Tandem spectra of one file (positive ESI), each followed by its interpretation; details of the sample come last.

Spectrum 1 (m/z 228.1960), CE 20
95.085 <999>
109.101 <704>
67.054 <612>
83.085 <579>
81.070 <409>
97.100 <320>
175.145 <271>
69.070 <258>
The ion is C13H26NO2+. A better scan would help confirm this. It comes off at 28.5 min.
Assigned peaks: 67.054 C5H7+; 69.070 C5H9+; 81.070 C6H9+; 83.085 C6H11+; 95.085 C7H11+; 97.100 C7H13+; 109.101 C8H13+

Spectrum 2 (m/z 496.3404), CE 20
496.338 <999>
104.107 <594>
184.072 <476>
The ion is C24H51NO7P+. It comes off at 28.5 min.
Assigned peaks: 104.107 C5H14NO+; 184.072 C5H15NO4P+; 496.338 precursor

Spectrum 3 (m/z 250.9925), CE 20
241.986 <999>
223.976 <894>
Likely inorganic or metal-containing ion. It comes off at 28.6 min.

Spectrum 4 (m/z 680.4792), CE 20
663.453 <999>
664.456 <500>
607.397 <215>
Ion formula probably C42H67NO4P+. It comes off at 27.5 min.
Assigned peaks: 607.397 C38H56O4P+; 663.453 C42H64O4P+

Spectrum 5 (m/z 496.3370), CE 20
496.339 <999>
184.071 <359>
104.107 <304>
The ion is C24H51NO7P+. It comes off at 28.7 min.
Assigned peaks: 104.107 C5H14NO+; 184.071 C5H15NO4P+; 496.339 precursor

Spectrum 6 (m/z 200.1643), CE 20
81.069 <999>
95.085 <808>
The ion is C11H22NO2+. A better scan would help confirm this. It comes off at 27.9 min.
Assigned peaks: 81.069 C6H9+; 95.085 C7H11+

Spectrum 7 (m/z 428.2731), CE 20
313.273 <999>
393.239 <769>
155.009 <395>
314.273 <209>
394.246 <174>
The ion is C19H43NO7P+. A better scan would help confirm this. It comes off at 27.8 min.
Assigned peaks: 155.009 C3H8O5P+; 393.239 C19H38O6P+

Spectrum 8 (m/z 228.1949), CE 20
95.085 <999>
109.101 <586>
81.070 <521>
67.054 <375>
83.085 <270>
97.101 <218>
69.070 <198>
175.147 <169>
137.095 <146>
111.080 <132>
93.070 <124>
The ion is C13H26NO2+. A better scan would help confirm this. It comes off at 27.8 min.
Assigned peaks: 67.054 C5H7+; 69.070 C5H9+; 81.070 C6H9+; 83.085 C6H11+; 93.070 C7H9+; 95.085 C7H11+; 97.101 C7H13+; 109.101 C8H13+; 111.080 C7H11O+; 175.147 C13H19+

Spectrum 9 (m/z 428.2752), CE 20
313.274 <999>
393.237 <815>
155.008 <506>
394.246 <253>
The ion is C19H43NO7P+. It comes off at 28.7 min.

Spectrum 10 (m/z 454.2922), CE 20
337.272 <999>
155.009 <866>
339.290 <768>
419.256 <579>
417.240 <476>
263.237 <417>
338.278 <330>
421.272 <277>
Ion formula probably C21H45NO7P+. A better scan would help confirm this. It comes off at 28.4 min.
Assigned peaks: 155.009 C3H8O5P+; 263.237 C18H31O+; 419.256 C21H40O6P+

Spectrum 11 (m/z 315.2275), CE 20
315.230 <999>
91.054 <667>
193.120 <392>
Ion formula probably C21H31O2+. It comes off at 28.9 min.
Assigned peaks: 91.054 C7H7+; 193.120 C12H17O2+; 315.230 precursor

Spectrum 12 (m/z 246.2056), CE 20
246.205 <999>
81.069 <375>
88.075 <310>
The ion is C13H28NO3+. A better scan would help confirm this. It comes off at 28.5 min.
Chance of each structure for C13H27NO3 [M+H]+: N,N-bis(2-hydroxyethyl)nonanamide, CCCCCCCCC(=O)N(CCO)CCO, p=10%; not listed, p=90%
Assigned peaks: 81.069 C6H9+; 88.075 C4H10NO+; 246.205 precursor

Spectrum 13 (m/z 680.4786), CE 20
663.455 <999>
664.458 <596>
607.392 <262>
Ion formula probably C42H67NO4P+. The call may need more than this one scan. It comes off at 27.5 min.
Chance of each structure for C42H63O4P [M+NH4]+: Tris(2,4-di-tert-butylphenyl)phosphate, CC(C)(C)c1ccc(OP(=O)(Oc2ccc(C(C)(C)C)cc2C(C)(C)C)Oc2ccc(C(C)(C)C)cc2C(C)(C)C)c(C(C)(C)C)c1, p=34%; not listed, p=66%
Assigned peaks: 607.392 C38H56O4P+; 663.455 C42H64O4P+

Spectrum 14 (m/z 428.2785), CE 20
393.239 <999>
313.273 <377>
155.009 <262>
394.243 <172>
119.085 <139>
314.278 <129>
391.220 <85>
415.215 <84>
Probably LPA 16:0, C19H39O7P, as [M+NH4]+. It comes off at 27.5 min.
Assigned peaks: 119.085 C9H11+; 155.009 C3H8O5P+; 393.239 C19H38O6P+

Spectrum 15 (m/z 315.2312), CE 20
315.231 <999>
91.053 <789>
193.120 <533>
Ion formula probably C21H31O2+. It comes off at 28.5 min.
Assigned peaks: 91.053 C7H7+; 193.120 C12H17O2+; 315.231 precursor

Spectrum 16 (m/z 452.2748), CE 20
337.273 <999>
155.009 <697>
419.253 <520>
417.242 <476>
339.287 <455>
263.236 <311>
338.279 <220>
Ion formula probably C21H43NO7P+. It comes off at 28.0 min.
Assigned peaks: 155.009 C3H8O5P+; 263.236 C18H31O+; 417.242 C21H38O6P+

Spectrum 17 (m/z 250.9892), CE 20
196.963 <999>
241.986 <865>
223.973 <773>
Likely inorganic or metal-containing ion. It comes off at 28.9 min.

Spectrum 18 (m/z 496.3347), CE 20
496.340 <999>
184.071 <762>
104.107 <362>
The ion is C24H51NO7P+. It comes off at 28.6 min.

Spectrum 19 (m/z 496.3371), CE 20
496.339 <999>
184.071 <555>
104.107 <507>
The ion is C24H51NO7P+. It comes off at 28.8 min.
Assigned peaks: 104.107 C5H14NO+; 184.071 C5H15NO4P+; 496.339 precursor

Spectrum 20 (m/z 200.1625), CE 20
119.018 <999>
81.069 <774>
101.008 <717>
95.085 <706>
The ion is C11H22NO2+. A better scan would help confirm this. Some main peaks are unassigned, so the spectrum may be mixed. It comes off at 27.5 min.

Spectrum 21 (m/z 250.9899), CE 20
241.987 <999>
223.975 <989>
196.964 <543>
Likely inorganic or metal-containing ion. A better scan would help confirm this. It comes off at 28.9 min.

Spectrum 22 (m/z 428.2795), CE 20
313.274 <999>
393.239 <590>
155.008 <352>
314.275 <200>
The ion is C19H43NO7P+. A better scan would help confirm this. It comes off at 28.9 min.

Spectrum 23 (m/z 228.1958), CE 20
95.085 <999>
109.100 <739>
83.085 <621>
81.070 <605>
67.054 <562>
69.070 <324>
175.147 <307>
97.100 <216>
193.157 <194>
The ion is C13H26NO2+. A better scan would help confirm this. It comes off at 27.5 min.
Assigned peaks: 67.054 C5H7+; 69.070 C5H9+; 81.070 C6H9+; 83.085 C6H11+; 95.085 C7H11+; 97.100 C7H13+; 109.100 C8H13+; 175.147 C13H19+; 193.157 C13H21O+

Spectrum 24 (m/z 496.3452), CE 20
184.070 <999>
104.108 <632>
Ion formula probably C24H51NO7P+. It comes off at 28.7 min.

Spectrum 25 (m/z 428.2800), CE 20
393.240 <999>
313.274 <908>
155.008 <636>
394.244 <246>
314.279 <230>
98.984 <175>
Probably LPA 16:0, C19H39O7P, as [M+NH4]+. It comes off at 28.3 min.

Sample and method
Organism or sample type: Homo sapiens
MS platform: Bruker Impact II QqTOF
Material: serum
Clinical group: compensated NAFLD-related cirrhosis
Method: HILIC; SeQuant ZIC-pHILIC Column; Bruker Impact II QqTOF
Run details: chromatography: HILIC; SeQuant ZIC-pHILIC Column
Project: Cirrhosis-related metabolomics study
